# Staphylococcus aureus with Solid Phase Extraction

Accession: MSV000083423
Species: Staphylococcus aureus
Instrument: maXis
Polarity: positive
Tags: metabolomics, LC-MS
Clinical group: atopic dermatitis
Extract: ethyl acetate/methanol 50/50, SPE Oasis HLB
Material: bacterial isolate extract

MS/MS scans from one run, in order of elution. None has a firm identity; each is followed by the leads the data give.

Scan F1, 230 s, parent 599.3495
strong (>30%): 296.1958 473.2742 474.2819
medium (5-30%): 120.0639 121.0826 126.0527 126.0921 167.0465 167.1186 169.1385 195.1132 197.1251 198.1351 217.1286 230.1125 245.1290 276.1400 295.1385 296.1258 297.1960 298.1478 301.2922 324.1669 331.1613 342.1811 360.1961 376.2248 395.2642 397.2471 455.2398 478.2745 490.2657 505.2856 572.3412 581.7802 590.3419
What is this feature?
Precursor loses HCN to 572.3412. By mass alone: 120.0639 C4H10NO3+. No confident formula. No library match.

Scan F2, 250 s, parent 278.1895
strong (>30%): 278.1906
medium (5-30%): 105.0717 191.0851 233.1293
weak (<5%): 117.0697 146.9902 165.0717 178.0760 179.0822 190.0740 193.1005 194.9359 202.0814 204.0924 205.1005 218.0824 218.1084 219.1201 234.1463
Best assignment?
The ion is C20H24N+. This scan alone may not settle the call. Estimated probability 0.97.
Fragment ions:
  278.1906: C20H24N+ precursor
  233.1293: C18H17+ (C2H7N lost)
  205.1005: C16H13+ (C4H11N lost)
  193.1005: C15H13+ (C5H11N lost)
  191.0851: C15H11+ (C5H13N lost)
  117.0697: C9H9+

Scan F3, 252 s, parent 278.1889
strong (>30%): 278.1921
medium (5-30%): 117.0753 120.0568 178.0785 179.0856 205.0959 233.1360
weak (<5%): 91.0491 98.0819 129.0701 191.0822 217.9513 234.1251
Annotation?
The ion is C20H24N+.

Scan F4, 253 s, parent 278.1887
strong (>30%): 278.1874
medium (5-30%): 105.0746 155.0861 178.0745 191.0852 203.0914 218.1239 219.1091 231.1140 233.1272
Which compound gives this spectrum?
The ion is C20H24N+.

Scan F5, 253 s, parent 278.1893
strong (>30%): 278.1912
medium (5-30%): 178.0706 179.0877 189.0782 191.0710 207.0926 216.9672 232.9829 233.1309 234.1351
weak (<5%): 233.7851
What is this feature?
The ion is C20H24N+. This scan alone may not settle the call.

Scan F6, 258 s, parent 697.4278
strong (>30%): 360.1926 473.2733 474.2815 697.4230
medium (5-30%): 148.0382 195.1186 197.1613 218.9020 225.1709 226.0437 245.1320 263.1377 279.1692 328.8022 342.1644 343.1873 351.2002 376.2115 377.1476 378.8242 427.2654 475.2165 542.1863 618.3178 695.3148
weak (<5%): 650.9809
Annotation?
C37H57N6O7+; most likely C37H56N6O7 as [M+H]+. No structure assigned. This scan alone may not settle the call. Estimated probability 0.86.
Fragment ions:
  697.4230: C37H57N6O7+ precursor
  475.2165: C23H31N4O7+
  342.1644: C15H24N3O6+
  279.1692: C15H23N2O3+
  263.1377: C14H19N2O3+
  225.1709: C11H21N4O+
  148.0382: C8H6NO2+

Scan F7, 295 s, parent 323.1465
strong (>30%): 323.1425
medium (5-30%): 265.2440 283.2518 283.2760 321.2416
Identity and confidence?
Ion formula probably C15H24NaO6+. This scan alone may not settle the call.

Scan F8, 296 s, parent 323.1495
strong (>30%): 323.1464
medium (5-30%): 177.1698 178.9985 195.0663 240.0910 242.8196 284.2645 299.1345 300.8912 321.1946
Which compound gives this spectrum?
Ion formula probably C15H24NaO6+. This scan alone may not settle the call. Some main peaks are unassigned, so the spectrum may be mixed.

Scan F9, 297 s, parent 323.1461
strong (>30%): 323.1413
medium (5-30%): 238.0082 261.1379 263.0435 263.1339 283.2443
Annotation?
Ion formula probably C15H24NaO6+. This scan alone may not settle the call.

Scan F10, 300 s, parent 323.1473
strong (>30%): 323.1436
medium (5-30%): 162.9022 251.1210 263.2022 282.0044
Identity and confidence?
Ion formula probably C15H24NaO6+. This scan alone may not settle the call.

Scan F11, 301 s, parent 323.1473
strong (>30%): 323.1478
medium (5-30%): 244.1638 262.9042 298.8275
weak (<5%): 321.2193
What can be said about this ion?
Ion formula probably C15H24NaO6+. This scan alone may not settle the call.

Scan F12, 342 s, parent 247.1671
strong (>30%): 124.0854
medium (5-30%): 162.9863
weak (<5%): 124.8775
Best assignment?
Ion formula probably C12H19N6+. This scan alone may not settle the call. Estimated probability 0.79.
Fragment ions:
  124.0854: C6H10N3+

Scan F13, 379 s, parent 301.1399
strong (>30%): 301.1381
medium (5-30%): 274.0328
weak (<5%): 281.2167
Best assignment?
Ion formula probably C16H22NaO4+. This scan alone may not settle the call.

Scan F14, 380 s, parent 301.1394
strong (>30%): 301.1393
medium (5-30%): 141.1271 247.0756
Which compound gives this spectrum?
Ion formula probably C16H22NaO4+. This scan alone may not settle the call. Estimated probability 0.72.
Fragment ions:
  301.1393: C16H22NaO4+ precursor
  141.1271: C9H17O+

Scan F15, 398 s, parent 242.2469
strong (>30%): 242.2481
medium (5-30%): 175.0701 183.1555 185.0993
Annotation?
Ion formula probably C15H32NO+. This scan alone may not settle the call.

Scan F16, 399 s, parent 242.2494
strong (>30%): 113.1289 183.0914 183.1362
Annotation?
Ion formula probably C15H32NO+. This scan alone may not settle the call.
